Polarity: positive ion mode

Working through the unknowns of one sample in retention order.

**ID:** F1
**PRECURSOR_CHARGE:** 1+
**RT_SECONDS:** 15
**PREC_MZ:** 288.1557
Ion at 80.948, int. 17
Ion at 82.945, int. 4
Ion at 98.919, int. 4
Ion at 114.066, int. 6 <C4H8N3O+>
Ion at 120.004, int. 7
Ion at 126.103, int. 18 <C6H12N3+>
Ion at 162.050, int. 29 <C4H8N3O4+>
Ion at 164.030, int. 19 <C3H6N3O5+>
Ion at 168.113, int. 16 <C8H14N3O+>
Ion at 169.986, int. 37
Ion at 174.014, int. 7 <C4H4N3O5+>
Ion at 174.051, int. 6 <C5H8N3O4+>
Ion at 175.119, int. 10
Ion at 288.156, int. 100 <C12H22N3O5+ precursor>
Annotation: Tentative composition C12H22N3O5+. This spectrum alone may not be enough to confirm it.
Candidates for C12H21N3O5 [M+H]+, with the chance of each: 0.27 Pro-Ala-Thr, CC(NC(=O)C1CCCN1)C(=O)NC(C(=O)O)C(C)O; 0.73 not listed

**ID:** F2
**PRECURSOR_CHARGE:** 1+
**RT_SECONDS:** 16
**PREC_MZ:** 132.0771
Ion at 70.065, int. 4
Ion at 74.024, int. 2
Ion at 86.060, int. 4
Ion at 86.097, int. 11
Ion at 87.055, int. 4
Ion at 90.055, int. 100 <C3H8NO2+>
Ion at 91.058, int. 4
Ion at 114.066, int. 2
Ion at 116.071, int. 2
Ion at 132.077, int. 65 <C4H10N3O2+ precursor>
Annotation: [M+H]+ of C4H9N3O2, probably Creatine, CN(CC(=O)O)C(=N)N. Likely class: Carboxylic acids and derivatives.
Candidates for C4H9N3O2 [M+H]+, with the chance of each: 0.89 Creatine, CN(CC(=O)O)C(=N)N; 0.11 not listed

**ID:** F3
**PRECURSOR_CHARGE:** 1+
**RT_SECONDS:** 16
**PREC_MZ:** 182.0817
Ion at 69.034, int. 7 <C4H5O+>
Ion at 113.964, int. 35
Ion at 119.049, int. 20 <C8H7O+>
Ion at 123.044, int. 35 <C7H7O2+>
Ion at 131.975, int. 9
Ion at 136.076, int. 100 <C8H10NO+ tyrosine immonium>
Ion at 137.046, int. 25
Ion at 137.079, int. 9
Ion at 141.959, int. 8
Ion at 147.044, int. 20 <C9H7O2+>
Ion at 159.969, int. 6
Ion at 165.055, int. 44 <C9H9O3+>
Ion at 166.058, int. 6
Ion at 182.082, int. 7 <C9H12NO3+ precursor>
Annotation: [M+H]+ of C9H11NO3, probably Tyrosine, NC(Cc1ccc(O)cc1)C(=O)O.
Candidates for C9H11NO3 [M+H]+, with the chance of each: 0.75 Tyrosine, NC(Cc1ccc(O)cc1)C(=O)O; 0.25 not listed

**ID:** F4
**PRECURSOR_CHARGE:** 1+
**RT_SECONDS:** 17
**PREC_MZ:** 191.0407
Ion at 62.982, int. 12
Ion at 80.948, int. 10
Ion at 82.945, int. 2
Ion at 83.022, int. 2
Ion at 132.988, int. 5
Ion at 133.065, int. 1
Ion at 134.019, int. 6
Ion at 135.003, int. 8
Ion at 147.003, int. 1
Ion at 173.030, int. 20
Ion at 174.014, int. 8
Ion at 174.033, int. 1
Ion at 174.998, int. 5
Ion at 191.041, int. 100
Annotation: Neutral losses: NH3 to 174.014, H2O to 173.030. Formula: undetermined. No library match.

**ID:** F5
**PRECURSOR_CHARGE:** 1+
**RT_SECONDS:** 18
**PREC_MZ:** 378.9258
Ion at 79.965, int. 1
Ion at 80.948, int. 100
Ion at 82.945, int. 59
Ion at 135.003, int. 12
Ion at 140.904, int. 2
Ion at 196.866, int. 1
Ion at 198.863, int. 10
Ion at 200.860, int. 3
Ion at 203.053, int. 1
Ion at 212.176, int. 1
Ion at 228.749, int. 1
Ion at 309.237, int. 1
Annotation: Reads as inorganic or metal-containing ion.

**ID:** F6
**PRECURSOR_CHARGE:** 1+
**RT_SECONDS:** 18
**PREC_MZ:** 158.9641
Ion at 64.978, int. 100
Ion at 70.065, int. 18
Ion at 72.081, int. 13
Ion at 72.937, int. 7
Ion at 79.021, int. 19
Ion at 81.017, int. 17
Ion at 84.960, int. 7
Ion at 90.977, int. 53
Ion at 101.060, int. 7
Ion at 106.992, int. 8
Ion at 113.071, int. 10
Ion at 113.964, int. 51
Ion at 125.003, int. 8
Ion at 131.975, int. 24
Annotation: Reads as inorganic or metal-containing ion. A better scan would help confirm this.

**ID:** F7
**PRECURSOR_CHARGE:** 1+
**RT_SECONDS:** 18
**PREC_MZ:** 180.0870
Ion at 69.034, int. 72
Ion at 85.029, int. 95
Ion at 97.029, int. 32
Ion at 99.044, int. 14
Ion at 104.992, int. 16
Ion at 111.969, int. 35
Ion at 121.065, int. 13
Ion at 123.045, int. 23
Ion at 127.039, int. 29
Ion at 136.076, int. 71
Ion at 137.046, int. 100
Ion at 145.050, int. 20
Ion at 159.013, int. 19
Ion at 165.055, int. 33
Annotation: Tentative composition C6H14NO5+. A better scan would help confirm this. Much of the strong signal is not assigned to this ion.

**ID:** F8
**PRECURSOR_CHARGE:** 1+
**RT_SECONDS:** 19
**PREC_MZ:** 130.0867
Ion at 74.024, int. 1
Ion at 83.061, int. 3
Ion at 84.045, int. 37 <C4H6NO+>
Ion at 84.081, int. 100 <C5H10N+>
Ion at 85.048, int. 2
Ion at 85.084, int. 5
Ion at 86.097, int. 1
Ion at 90.055, int. 7 <C3H8NO2+>
Ion at 130.087, int. 31 <C6H12NO2+ precursor>
Annotation: Tentatively Pipecolic acid, O=C(O)C1CCCCN1 (C6H11NO2, [M+H]+). Likely class: Carboxylic acids and derivatives.
Candidates for C6H11NO2 [M+H]+, with the chance of each: 0.69 Pipecolic acid, O=C(O)C1CCCCN1; 0.31 not listed

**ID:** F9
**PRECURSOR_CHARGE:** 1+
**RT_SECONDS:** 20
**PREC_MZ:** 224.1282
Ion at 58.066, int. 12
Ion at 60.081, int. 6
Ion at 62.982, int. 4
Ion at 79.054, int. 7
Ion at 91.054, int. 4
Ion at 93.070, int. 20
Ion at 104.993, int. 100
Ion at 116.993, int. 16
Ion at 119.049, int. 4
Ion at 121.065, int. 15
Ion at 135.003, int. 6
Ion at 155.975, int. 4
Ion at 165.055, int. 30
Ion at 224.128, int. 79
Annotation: Tentative composition C12H18NO3+.

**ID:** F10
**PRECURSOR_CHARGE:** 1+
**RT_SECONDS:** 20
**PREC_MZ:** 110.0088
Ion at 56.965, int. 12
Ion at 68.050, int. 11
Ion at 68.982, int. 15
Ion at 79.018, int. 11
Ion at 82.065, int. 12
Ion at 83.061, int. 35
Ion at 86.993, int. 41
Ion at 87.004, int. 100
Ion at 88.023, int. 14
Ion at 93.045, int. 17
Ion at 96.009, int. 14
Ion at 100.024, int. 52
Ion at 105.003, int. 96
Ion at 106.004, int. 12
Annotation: Likely magnesium adduct ion: MgC3H4NO2+.

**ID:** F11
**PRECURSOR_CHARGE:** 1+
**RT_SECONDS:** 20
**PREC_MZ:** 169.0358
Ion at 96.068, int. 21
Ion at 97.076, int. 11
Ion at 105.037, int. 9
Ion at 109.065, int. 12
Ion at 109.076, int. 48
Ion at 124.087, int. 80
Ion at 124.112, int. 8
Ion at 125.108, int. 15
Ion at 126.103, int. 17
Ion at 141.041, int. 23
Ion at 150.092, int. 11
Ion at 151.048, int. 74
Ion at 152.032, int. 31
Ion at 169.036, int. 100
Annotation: Ion formula C5H5N4O3+; adduct and structure open. Much of the strong signal is not assigned to this ion.

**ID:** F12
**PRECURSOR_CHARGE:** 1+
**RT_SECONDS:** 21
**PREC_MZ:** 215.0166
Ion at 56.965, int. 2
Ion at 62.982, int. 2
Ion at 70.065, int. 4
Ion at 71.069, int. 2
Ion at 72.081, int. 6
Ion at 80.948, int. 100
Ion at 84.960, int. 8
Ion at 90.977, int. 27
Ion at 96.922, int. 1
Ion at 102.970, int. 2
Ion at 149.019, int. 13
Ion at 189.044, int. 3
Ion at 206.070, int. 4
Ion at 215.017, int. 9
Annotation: Reads as inorganic or metal-containing ion.

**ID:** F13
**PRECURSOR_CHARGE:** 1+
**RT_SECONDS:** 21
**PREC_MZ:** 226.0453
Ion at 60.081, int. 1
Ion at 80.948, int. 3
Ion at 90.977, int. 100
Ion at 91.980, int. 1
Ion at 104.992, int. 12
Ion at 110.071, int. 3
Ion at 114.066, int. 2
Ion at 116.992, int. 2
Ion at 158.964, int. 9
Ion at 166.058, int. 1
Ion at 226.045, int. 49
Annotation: Reads as inorganic or metal-containing ion.

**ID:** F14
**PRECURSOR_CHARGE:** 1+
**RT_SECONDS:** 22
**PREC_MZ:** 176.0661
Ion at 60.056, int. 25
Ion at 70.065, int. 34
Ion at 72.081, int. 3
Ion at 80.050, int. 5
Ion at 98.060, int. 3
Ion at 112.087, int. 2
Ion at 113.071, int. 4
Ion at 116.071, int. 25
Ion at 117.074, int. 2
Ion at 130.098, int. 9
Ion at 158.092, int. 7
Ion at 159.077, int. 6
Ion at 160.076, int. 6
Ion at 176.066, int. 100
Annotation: Tentative composition C5H10N3O4+. A better scan would help confirm this.

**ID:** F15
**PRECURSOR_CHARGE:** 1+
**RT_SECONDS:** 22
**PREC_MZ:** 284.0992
Ion at 80.948, int. 16
Ion at 90.977, int. 4
Ion at 149.019, int. 11 <C3H5N2O5+>
Ion at 152.057, int. 100 <C5H6N5O+>
Ion at 153.054, int. 2
Ion at 153.060, int. 5
Ion at 204.064, int. 1
Ion at 226.045, int. 7
Annotation: Tentatively Guanosine, Nc1nc2c(ncn2C2OC(CO)C(O)C2O)c(=O)[nH]1 (C10H13N5O5, [M+H]+). Likely class: Purine nucleosides.
Candidates for C10H13N5O5 [M+H]+, with the chance of each: 0.51 Guanosine, Nc1nc2c(ncn2C2OC(CO)C(O)C2O)c(=O)[nH]1; 0.09 Crotonoside, Nc1nc(O)nc2c1ncn2C1OC(CO)C(O)C1O; 0.40 not listed
